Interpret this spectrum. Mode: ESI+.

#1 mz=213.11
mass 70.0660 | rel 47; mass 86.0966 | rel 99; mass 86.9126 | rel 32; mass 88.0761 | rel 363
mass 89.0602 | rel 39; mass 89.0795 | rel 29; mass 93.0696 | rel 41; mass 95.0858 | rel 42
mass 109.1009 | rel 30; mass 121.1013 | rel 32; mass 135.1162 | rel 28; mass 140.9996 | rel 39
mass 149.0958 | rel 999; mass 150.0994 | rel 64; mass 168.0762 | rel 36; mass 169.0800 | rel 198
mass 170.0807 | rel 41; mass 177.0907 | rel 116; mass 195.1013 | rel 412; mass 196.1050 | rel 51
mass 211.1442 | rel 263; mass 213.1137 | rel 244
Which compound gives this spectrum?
By mass alone: 88.0761 C4H10NO+. Observed at 742 s.

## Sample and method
Species: Nostoc punctiforme
Acquired on: Q Exactive
Preparation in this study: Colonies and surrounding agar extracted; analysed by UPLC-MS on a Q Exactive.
Sample: medium: BG11 agar (with nitrogen); strain: ATCC 29133 (PCC 73102); extract: colony and surrounding agar; genotype: pks2 knockout
Title: Nostoc punctiforme ATCC 29133
